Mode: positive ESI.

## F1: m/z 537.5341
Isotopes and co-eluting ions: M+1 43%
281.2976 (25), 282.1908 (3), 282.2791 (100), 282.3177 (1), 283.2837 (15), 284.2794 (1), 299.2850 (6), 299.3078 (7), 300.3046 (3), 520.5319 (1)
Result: Tentatively N-[2-(hexadecanoylamino)ethyl]hexadecanamide, CCCCCCCCCCCCCCCC(=O)NCCNC(=O)CCCCCCCCCCCCCCC or a related isomer (C34H68N2O2, [M+H]+). Likely class: Fatty Acyls. Estimated probability 0.68. tR 4.7 min. CE 20.
Candidates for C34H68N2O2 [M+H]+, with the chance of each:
  N-[2-(hexadecanoylamino)ethyl]hexadecanamide, CCCCCCCCCCCCCCCC(=O)NCCNC(=O)CCCCCCCCCCCCCCC (68%)
  none of these (32%)
Peaks:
  281.2976 C18H37N2+
  282.2791 C18H36NO+
  299.3078 C18H39N2O+

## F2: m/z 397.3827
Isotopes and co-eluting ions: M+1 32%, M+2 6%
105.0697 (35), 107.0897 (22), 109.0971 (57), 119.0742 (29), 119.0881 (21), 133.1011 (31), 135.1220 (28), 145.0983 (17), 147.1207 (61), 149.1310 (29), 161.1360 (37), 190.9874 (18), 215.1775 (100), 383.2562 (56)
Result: The ion is C29H49+. May be an in-source fragment. Some main peaks are unassigned, so the spectrum may be mixed. tR 6.2 min. CE 20.

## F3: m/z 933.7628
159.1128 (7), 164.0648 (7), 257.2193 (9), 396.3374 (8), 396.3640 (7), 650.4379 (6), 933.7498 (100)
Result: The ion is C59H101N2O6+. Another ion of the same compound would help confirm this. Estimated probability 0.91. tR 7.5 min. CE 20.
Peaks:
  159.1128 C7H15N2O2+
  396.3640 C28H46N+
  650.4379 C40H60NO6+

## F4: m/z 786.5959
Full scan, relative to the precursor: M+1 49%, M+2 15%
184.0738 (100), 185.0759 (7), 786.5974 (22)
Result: Tentative composition C44H85NO8P+. Estimated probability 0.81. tR 4.6 min. CE 20.

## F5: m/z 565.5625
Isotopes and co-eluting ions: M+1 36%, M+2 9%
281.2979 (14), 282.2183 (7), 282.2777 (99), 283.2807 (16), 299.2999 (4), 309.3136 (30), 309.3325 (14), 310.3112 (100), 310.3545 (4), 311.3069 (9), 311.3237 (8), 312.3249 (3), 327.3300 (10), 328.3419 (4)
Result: [M+H]+ of C36H72N2O2; probably N-[2-(hexadecanoylamino)ethyl]octadecanamide, CCCCCCCCCCCCCCCCCC(=O)NCCNC(=O)CCCCCCCCCCCCCCC or a near isomer. Estimated probability 0.72. tR 5.1 min. CE 20.
Candidates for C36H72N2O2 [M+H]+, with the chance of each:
  N-[2-(hexadecanoylamino)ethyl]octadecanamide, CCCCCCCCCCCCCCCCCC(=O)NCCNC(=O)CCCCCCCCCCCCCCC (72%)
  none of these (28%)
Peaks:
  281.2979 C18H37N2+
  282.2777 C18H36NO+
  309.3136 C21H41O+
  310.3112 C20H40NO+
  311.3069 C19H39N2O+

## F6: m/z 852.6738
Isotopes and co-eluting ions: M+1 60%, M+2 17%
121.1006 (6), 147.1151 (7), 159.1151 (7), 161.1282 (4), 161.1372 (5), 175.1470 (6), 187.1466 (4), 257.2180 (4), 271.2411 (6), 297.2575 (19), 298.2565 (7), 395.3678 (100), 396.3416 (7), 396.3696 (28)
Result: Ion C53H90NO7+, likely [M+NH4]+ of C53H86O7; structure open. A better scan would help confirm this. Estimated probability 0.71. tR 5.4 min. CE 20.
Candidates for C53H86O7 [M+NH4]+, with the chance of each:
  CCC=CCC=CCC=CCC=CCCCCC(=O)OCC1OC(OC2CCC3(C)C(=CCC4C3CCC3(C)C(C(C)CCC(CC)C(C)C)CCC43)C2)C(O)C(O)C1O (12%)
  18:3-Glc-Stigmasterol, CCC=CCC=CCC=CCCCCCCCC(=O)OCC1OC(OC2CCC3(C)C(=CCC4C3CCC3(C)C(C(C)C=CC(CC)C(C)C)CCC43)C2)C(O)C(O)C1O (4%)
  C=C(C)C(C=CC(C)C1CCC2C3CC=C4CC(OC5OC(COC(=O)CCCCCCCC=CCC=CCCCCC)C(O)C(O)C5O)CCC4(C)C3CCC12C)CC (4%)
  none of these (80%)
Peaks:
  121.1006 C9H13+
  147.1151 C11H15+
  159.1151 C12H15+
  175.1470 C13H19+
  187.1466 C14H19+
  271.2411 C20H31+
  297.2575 C22H33+
  395.3678 C29H47+

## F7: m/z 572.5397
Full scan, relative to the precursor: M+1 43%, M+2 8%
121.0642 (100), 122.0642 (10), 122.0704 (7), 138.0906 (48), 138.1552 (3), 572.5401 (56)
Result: [M+H]+ of C38H69NO2; probably N-[2-(4-hydroxyphenyl)ethyl]triacontanamide, CCCCCCCCCCCCCCCCCCCCCCCCCCCCCC(=O)NCCc1ccc(O)cc1 or a near isomer. Estimated probability 0.85. tR 5.5 min. CE 20.
Candidates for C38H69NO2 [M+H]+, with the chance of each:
  N-[2-(4-hydroxyphenyl)ethyl]triacontanamide, CCCCCCCCCCCCCCCCCCCCCCCCCCCCCC(=O)NCCc1ccc(O)cc1 (21%)
  none of these (79%)
Peaks:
  121.0642 C8H9O+
  138.0906 C8H12NO+
  572.5401 C38H70NO2+ precursor

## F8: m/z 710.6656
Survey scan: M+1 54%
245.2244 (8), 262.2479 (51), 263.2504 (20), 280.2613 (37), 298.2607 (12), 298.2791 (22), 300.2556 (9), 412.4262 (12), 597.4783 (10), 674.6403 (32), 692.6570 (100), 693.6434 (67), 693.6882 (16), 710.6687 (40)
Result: A weak lead: Cer 44:1;O4, C44H87NO5, [M+H]+. Estimated probability 0.56. tR 6.2 min. CE 20.
Peaks:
  245.2244 C18H29+
  280.2613 C18H34NO+
  300.2556 C17H34NO3+
  674.6403 C44H84NO3+ (2 H2O lost)
  692.6570 C44H86NO4+ (H2O lost)
  693.6434 C44H85O5+ (NH3 lost)
  710.6687 C44H88NO5+ precursor

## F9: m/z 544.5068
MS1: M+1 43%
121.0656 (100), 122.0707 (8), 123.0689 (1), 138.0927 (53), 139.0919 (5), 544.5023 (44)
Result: Tentatively N-[2-(4-hydroxyphenyl)ethyl]octacosanamide, CCCCCCCCCCCCCCCCCCCCCCCCCCCC(=O)NCCc1ccc(O)cc1 or a related isomer (C36H65NO2, [M+H]+). Estimated probability 0.56. tR 5.0 min. CE 20.
Candidates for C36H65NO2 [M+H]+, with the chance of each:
  N-[2-(4-hydroxyphenyl)ethyl]octacosanamide, CCCCCCCCCCCCCCCCCCCCCCCCCCCC(=O)NCCc1ccc(O)cc1 (56%)
  none of these (44%)
Peaks:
  121.0656 C8H9O+
  138.0927 C8H12NO+

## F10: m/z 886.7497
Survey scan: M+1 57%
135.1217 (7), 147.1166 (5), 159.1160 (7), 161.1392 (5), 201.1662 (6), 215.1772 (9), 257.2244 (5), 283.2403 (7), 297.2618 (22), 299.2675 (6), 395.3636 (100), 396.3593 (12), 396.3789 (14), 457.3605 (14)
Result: [M+NH4]+ of C55H96O7; probably CCCCCCCCCCCCCCCCCCCC(=O)OCC1OC(OC2CCC3(C)C(=CCC4C3CCC3(C)C(C(C)C=CC(CC)C(C)C)CCC43)C2)C(O)C(O)C1O or a near isomer. Estimated probability 0.79. tR 6.8 min. CE 20.
Candidates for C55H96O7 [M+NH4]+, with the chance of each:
  CCCCCCCCCCCCCCCCCCCC(=O)OCC1OC(OC2CCC3(C)C(=CCC4C3CCC3(C)C(C(C)C=CC(CC)C(C)C)CCC43)C2)C(O)C(O)C1O (45%)
  none of these (55%)
Peaks:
  147.1166 C11H15+
  159.1160 C12H15+
  215.1772 C16H23+
  257.2244 C19H29+
  283.2403 C21H31+
  395.3636 C29H47+

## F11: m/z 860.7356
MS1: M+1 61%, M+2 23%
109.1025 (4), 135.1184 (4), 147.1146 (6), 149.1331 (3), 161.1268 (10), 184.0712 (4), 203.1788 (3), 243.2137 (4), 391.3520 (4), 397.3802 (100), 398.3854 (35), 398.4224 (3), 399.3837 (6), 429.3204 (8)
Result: Ion C53H98NO7+, likely [M+NH4]+ of C53H94O7; structure open. Estimated probability 0.96. tR 6.6 min. CE 20.
Candidates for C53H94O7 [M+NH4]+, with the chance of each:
  CCCCCCCCCCCCCCCCCC(=O)OCC1OC(OC2CCC3(C)C(=CCC4C3CCC3(C)C(C(C)CCC(CC)C(C)C)CCC43)C2)C(O)C(O)C1O (30%)
  CCCCCCCCCCCCCCCCCC(=O)OC1C(CO)OC(OC2CCC3(C)C(=CCC4C3CCC3(C)C(C(C)CCC(CC)C(C)C)CCC43)C2)C(O)C1O (in silico) (3%)
  none of these (67%)
Peaks:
  135.1184 C10H15+
  397.3802 C29H49+
  429.3204 C24H45O6+

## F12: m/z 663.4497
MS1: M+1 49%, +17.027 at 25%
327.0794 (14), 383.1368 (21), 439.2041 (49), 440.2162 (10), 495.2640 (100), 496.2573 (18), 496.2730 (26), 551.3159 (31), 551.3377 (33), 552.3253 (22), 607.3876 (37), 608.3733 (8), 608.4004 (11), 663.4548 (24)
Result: [M+H]+ of C42H63O4P, probably Tris(2,4-di-tert-butylphenyl)phosphate, CC(C)(C)c1ccc(OP(=O)(Oc2ccc(C(C)(C)C)cc2C(C)(C)C)Oc2ccc(C(C)(C)C)cc2C(C)(C)C)c(C(C)(C)C)c1. Likely class: Organic phosphoric acids and derivatives. Estimated probability 0.77. tR 5.1 min. CE 20.
Candidates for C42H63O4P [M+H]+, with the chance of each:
  Tris(2,4-di-tert-butylphenyl)phosphate, CC(C)(C)c1ccc(OP(=O)(Oc2ccc(C(C)(C)C)cc2C(C)(C)C)Oc2ccc(C(C)(C)C)cc2C(C)(C)C)c(C(C)(C)C)c1 (77%)
  none of these (23%)
Peaks:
  383.1368 C22H24O4P+
  439.2041 C26H32O4P+
  495.2640 C30H40O4P+
  607.3876 C38H56O4P+ (C4H8 lost)
  663.4548 C42H64O4P+ precursor

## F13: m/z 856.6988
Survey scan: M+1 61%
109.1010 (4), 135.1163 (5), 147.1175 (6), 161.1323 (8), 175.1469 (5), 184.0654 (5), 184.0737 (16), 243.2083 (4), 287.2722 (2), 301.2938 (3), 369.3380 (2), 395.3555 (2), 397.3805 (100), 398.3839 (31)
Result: Tentatively CCCCCC=CCC=CCCCCCCCC(=O)OCC1OC(OC2CCC3(C)C(=CCC4C3CCC3(C)C(C(C)CCC(CC)C(C)C)CCC43)C2)C(O)C(O)C1O or a related isomer (C53H90O7, [M+NH4]+). Estimated probability 0.62. tR 6.0 min. CE 20.
Candidates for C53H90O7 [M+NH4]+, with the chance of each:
  CCCCCC=CCC=CCCCCCCCC(=O)OCC1OC(OC2CCC3(C)C(=CCC4C3CCC3(C)C(C(C)CCC(CC)C(C)C)CCC43)C2)C(O)C(O)C1O (62%)
  CCCCCC=CCC=CCCCCCCCC(=O)OC1C(O)C(CO)OC(OC2CCC3(C)C(=CCC4C3CCC3(C)C(C(C)CCC(CC)C(C)C)CCC43)C2)C1O (9%)
  none of these (29%)
Peaks:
  135.1163 C10H15+
  147.1175 C11H15+
  161.1323 C12H17+
  175.1469 C13H19+
  397.3805 C29H49+

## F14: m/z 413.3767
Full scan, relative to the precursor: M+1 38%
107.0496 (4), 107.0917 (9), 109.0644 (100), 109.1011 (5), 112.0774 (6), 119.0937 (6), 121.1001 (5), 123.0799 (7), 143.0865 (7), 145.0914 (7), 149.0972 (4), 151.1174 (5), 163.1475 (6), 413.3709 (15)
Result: Tentatively alpha-Tocopherol, Cc1c(C)c2c(c(C)c1O)CCC(C)(CCCC(C)CCCC(C)CCCC(C)C)O2 or a related isomer (C29H50O2, [M+H-H2O]+). This spectrum alone may not be enough to confirm it. Estimated probability 0.64. tR 4.3 min. CE 20.
Candidates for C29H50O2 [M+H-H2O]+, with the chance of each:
  alpha-Tocopherol, Cc1c(C)c2c(c(C)c1O)CCC(C)(CCCC(C)CCCC(C)CCCC(C)C)O2 (64%)
  none of these (36%)
Peaks:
  107.0496 C7H7O+
  109.0644 C7H9O+
  109.1011 C8H13+
  121.1001 C9H13+
  123.0799 C8H11O+
  143.0865 C11H11+
  149.0972 C10H13O+
  163.1475 C12H19+

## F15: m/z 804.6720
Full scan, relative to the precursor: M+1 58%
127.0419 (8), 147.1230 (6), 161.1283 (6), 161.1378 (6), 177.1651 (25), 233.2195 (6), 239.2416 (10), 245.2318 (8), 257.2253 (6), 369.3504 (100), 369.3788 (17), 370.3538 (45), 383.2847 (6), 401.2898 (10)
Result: [M+NH4]+ of C49H86O7; probably BBGL-I, CCCCCCCCCCCCCCCC(=O)OCC1OC(OC2CCC3(C)C(=CCC4C3CCC3(C)C(C(C)CCCC(C)C)CCC43)C2)C(O)C(O)C1O or a near isomer. Estimated probability 0.82. tR 5.8 min. CE 20.
Candidates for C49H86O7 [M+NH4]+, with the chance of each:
  BBGL-I, CCCCCCCCCCCCCCCC(=O)OCC1OC(OC2CCC3(C)C(=CCC4C3CCC3(C)C(C(C)CCCC(C)C)CCC43)C2)C(O)C(O)C1O (82%)
  CCCCCCCCCCCCCCCC(=O)OC1(C2CCC3(C)C(=CCC4C3CCC3(C)C(C(C)CCCC(C)C)CCC43)C2)OC(CO)C(O)C(O)C1O (3%)
  none of these (15%)
Peaks:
  177.1651 C13H21+
  257.2253 C19H29+
  369.3504 C27H45+
  401.2898 C22H41O6+

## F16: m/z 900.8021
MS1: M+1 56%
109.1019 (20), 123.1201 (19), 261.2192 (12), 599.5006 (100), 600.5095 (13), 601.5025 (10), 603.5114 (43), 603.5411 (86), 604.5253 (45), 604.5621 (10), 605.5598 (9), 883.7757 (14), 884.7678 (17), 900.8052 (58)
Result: Tentative composition C57H106NO6+. Likely class: Glycerolipids. Estimated probability 0.88. tR 8.7 min. CE 20.
Peaks:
  109.1019 C8H13+
  261.2192 C18H29O+
  599.5006 C39H67O4+
  604.5253 C38H70NO4+
  604.5621 C39H74NO3+
  883.7757 C57H103O6+ (NH3 lost)
  884.7678 C56H102NO6+ (CH4 lost)
  900.8052 C57H106NO6+ precursor

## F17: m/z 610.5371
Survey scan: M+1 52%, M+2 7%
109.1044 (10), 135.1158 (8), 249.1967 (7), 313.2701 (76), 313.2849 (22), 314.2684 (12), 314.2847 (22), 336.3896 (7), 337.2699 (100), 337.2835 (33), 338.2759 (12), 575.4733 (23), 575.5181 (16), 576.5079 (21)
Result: Tentative composition C37H72NO5+. Some main peaks are unassigned, so the spectrum may be mixed. tR 5.1 min. CE 20.

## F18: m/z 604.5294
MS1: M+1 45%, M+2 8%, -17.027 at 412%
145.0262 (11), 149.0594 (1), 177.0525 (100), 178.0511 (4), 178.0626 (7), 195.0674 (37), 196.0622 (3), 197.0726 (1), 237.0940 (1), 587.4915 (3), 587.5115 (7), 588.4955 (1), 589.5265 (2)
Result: The ion is C38H70NO4+. Another ion of the same compound would help confirm this. Some main peaks are unassigned, so the spectrum may be mixed. tR 6.5 min. CE 20.

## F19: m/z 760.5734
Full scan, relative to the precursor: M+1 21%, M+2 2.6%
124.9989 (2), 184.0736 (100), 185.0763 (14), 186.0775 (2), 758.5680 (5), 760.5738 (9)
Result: A weak lead: PC 34:2, C42H80NO8P, [M+H]+. What was isolated is the M+2 isotope of that ion. Estimated probability 0.50. tR 4.2 min. CE 20.

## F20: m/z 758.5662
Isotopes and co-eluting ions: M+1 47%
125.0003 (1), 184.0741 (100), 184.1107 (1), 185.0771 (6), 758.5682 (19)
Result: A weak lead: PC 34:2, C42H80NO8P, [M+H]+. Estimated probability 0.54. tR 4.2 min. CE 20.

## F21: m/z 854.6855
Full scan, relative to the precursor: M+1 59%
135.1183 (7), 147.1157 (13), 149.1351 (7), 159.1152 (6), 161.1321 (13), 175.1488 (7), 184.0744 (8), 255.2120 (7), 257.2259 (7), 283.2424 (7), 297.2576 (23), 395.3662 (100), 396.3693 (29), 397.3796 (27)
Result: Tentatively CCCCCCC=CCC=CCCCCCCCC(=O)OCC1OC(OC2CCC3(C)C(=CCC4C3CCC3(C)C(C(C)C=CC(C)C(C)C)CCC43)C2)C(O)C(O)C1O or a related isomer (C53H88O7, [M+NH4]+). Estimated probability 0.52. tR 5.7 min. CE 20.
Candidates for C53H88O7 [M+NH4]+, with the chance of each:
  CCCCCC=CCC=CCCCCCCCC(=O)OCC1OC(OC2CCC3(C)C(=CCC4C3CCC3(C)C(C(C)C=CC(CC)C(C)C)CCC43)C2)C(O)C(O)C1O (13%)
  CCCCCCC=CCC=CCCCCCCCC(=O)OCC1OC(OC2CCC3(C)C(=CCC4C3CCC3(C)C(C(C)C=CC(C)C(C)C)CCC43)C2)C(O)C(O)C1O (4%)
  none of these (83%)
Peaks:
  135.1183 C10H15+
  147.1157 C11H15+
  159.1152 C12H15+
  161.1321 C12H17+
  175.1488 C13H19+
  184.0744 C12H10NO+
  255.2120 C19H27+
  257.2259 C19H29+
  283.2424 C21H31+
  297.2576 C22H33+
  395.3662 C29H47+
  397.3796 C29H49+

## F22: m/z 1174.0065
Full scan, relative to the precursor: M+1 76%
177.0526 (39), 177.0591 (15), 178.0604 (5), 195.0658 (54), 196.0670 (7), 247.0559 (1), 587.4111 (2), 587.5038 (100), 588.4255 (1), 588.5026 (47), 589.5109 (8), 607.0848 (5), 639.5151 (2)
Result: The ion is C76H133O8+. Another ion of the same compound would help confirm this. Some main peaks are unassigned, so the spectrum may be mixed. tR 6.4 min. CE 20.

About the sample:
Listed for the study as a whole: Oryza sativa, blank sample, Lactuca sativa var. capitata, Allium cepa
Instrument: Waters Xevo G2 Q-Tof
Sample: organism: Solanum tuberosum; tissue: subterranean tuber epidermis; cultivar: Danshaku
Study: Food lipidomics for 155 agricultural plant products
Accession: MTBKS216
